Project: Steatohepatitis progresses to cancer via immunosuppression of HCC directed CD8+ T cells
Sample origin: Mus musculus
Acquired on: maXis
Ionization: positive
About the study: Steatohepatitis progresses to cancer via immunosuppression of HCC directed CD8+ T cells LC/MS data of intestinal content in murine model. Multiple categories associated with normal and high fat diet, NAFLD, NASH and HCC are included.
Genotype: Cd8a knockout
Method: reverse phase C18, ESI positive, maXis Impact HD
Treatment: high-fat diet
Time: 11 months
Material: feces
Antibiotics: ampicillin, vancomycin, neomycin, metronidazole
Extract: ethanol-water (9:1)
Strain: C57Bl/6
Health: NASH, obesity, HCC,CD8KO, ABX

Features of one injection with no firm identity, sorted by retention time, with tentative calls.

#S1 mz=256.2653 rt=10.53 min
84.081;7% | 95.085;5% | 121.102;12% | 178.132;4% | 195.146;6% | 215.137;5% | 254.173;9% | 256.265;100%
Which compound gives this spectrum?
Best ion formula, uncertain: C16H34NO+. This scan alone may not settle the call.

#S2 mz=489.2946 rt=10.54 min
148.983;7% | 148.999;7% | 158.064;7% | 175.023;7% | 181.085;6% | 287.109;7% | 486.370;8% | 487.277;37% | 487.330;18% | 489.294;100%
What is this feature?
Best ion formula, uncertain: C23H47NaO7P+. This scan alone may not settle the call.

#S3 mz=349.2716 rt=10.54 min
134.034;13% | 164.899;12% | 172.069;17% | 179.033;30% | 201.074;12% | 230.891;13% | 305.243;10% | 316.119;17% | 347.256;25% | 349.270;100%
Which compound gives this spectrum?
Best ion formula, uncertain: C22H37O3+. This scan alone may not settle the call.

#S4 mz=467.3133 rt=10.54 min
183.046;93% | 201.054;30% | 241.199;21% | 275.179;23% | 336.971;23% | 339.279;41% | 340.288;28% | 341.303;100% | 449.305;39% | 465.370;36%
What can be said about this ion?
Best ion formula, uncertain: C23H48O7P+. This scan alone may not settle the call.

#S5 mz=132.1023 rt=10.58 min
86.096;100% = C5H12N+ (loss of CH2O2) | 113.966;3% | 121.966;3% | 132.101;78% = C6H14NO2+ precursor
Annotation?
Ion C6H14NO2+, likely [M+H]+ of C6H13NO2; structure open. Likely class: Carboxylic acids and derivatives.
Chance of each structure for C6H13NO2 [M+H]+: Isoleucine, CCC(C)C(N)C(=O)O 0.30 | Leucine, CC(C)CC(N)C(=O)O 0.05 | something else 0.65

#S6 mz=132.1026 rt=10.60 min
86.097;93% = C5H12N+ (loss of CH2O2) | 89.034;4% | 90.059;5% | 132.103;100% = C6H14NO2+ precursor
Best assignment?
Ion C6H14NO2+, likely [M+H]+ of C6H13NO2; structure open. Likely class: Carboxylic acids and derivatives.
Chance of each structure for C6H13NO2 [M+H]+: Isoleucine, CCC(C)C(N)C(=O)O 0.34 | Leucine, CC(C)CC(N)C(=O)O 0.05 | something else 0.61

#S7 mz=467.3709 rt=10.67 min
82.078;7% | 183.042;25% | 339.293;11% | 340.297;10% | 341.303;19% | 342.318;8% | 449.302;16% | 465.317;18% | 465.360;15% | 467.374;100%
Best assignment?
Unassigned.

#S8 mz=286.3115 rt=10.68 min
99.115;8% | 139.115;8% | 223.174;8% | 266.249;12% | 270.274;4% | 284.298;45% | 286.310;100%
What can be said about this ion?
Best ion formula, uncertain: C18H40NO+. This scan alone may not settle the call.

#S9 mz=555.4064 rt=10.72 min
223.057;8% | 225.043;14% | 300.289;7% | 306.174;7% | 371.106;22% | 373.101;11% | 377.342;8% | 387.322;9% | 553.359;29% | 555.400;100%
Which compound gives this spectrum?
Best ion formula, uncertain: C35H55O5+. This scan alone may not settle the call.

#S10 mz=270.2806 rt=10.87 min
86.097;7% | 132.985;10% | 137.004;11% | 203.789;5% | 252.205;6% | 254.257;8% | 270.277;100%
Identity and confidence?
Best ion formula, uncertain: C17H36NO+. This scan alone may not settle the call.

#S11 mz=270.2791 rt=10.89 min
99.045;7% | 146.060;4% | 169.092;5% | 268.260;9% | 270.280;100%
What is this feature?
Best ion formula, uncertain: C17H36NO+. This scan alone may not settle the call.

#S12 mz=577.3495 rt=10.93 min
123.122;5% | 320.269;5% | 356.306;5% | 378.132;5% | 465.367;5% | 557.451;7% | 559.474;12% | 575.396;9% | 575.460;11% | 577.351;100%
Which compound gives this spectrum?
Best ion formula, uncertain: C34H50NaO6+. This ion alone may not settle the call.

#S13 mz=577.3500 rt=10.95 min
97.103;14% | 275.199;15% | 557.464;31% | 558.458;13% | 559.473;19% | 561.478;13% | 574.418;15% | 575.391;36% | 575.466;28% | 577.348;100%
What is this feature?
Best ion formula, uncertain: C34H50NaO6+. This ion alone may not settle the call.

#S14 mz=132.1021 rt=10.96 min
86.096;76% = C5H12N+ (loss of CH2O2) | 87.100;24% | 102.888;7% | 132.103;100% = C6H14NO2+ precursor
What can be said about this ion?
Ion C6H14NO2+, likely [M+H]+ of C6H13NO2; structure open. Likely class: Carboxylic acids and derivatives.
Chance of each structure for C6H13NO2 [M+H]+: Isoleucine, CCC(C)C(N)C(=O)O 0.34 | Leucine, CC(C)CC(N)C(=O)O 0.04 | something else 0.62

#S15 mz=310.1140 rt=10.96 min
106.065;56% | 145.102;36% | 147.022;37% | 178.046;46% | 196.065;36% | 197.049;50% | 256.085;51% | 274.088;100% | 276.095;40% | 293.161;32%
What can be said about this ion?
The ion is C11H20NO9+. This scan alone may not settle the call.

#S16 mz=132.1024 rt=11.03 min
86.096;100% = C5H12N+ (loss of CH2O2) | 87.096;5% | 97.014;4% | 114.059;4% | 120.028;4% | 121.963;4% | 132.102;99% = C6H14NO2+ precursor
Annotation?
Tentatively Leucine, CC(C)CC(N)C(=O)O or a related isomer (C6H13NO2, [M+H]+). Likely class: Carboxylic acids and derivatives.
Chance of each structure for C6H13NO2 [M+H]+: Leucine, CC(C)CC(N)C(=O)O 0.63 | Isoleucine, CCC(C)C(N)C(=O)O 0.06 | something else 0.31

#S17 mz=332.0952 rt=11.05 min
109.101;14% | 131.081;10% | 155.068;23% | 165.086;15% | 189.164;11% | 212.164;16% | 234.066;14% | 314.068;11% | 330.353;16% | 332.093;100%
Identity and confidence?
The ion is C11H19NNaO9+. This scan alone may not settle the call.

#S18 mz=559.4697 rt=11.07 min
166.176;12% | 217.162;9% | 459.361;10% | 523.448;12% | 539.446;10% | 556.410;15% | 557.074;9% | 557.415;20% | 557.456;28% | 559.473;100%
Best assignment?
Best ion formula, uncertain: C36H63O4+. This scan alone may not settle the call.

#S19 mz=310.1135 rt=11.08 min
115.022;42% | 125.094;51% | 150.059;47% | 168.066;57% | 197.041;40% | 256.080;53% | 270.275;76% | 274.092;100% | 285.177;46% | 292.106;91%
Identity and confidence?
Best ion formula, uncertain: C11H20NO9+.

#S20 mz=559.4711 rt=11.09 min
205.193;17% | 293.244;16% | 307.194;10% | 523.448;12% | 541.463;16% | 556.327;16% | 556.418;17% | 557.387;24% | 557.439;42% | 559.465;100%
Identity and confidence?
Neutral losses: H2O to 541.463, 2 H2O to 523.448.

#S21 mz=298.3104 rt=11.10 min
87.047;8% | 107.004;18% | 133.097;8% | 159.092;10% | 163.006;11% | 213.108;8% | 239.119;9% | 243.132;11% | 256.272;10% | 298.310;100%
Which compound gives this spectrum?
Best ion formula, uncertain: C19H40NO+.

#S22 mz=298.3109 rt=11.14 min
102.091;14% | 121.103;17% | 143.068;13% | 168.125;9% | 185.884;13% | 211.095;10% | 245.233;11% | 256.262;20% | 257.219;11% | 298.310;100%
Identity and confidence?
Best ion formula, uncertain: C19H40NO+.

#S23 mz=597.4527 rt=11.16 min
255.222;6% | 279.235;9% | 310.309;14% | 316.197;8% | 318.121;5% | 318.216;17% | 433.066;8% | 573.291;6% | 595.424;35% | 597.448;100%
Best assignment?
Best ion formula, uncertain: C38H61O5+. This scan alone may not settle the call.

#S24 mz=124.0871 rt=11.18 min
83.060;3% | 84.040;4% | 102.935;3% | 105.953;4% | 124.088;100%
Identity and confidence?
Best ion formula, uncertain: C6H10N3+.

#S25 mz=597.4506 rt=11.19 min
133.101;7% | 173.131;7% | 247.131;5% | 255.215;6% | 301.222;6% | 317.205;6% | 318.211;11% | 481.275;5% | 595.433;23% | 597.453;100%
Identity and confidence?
Best ion formula, uncertain: C38H61O5+. This scan alone may not settle the call.

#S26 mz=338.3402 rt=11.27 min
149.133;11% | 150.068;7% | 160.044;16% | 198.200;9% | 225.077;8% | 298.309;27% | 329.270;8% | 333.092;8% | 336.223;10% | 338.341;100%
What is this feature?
The ion is C22H44NO+. This scan alone may not settle the call.

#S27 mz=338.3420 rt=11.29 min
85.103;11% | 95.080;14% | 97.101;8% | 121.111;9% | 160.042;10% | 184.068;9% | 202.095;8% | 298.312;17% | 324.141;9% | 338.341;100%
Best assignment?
Best ion formula, uncertain: C22H44NO+.

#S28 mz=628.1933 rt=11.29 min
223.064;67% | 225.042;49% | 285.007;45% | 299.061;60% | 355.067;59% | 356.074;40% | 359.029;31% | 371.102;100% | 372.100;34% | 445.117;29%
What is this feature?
No annotation.

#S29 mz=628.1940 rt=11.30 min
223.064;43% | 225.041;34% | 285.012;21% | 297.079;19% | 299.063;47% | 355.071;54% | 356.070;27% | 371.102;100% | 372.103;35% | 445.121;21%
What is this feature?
Likely siloxane background ion.

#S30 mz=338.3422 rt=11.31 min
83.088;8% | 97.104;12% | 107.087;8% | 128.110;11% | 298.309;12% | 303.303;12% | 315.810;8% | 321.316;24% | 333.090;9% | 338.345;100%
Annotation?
A weak lead: FA 22:1 amide, C22H43NO, [M+H]+.
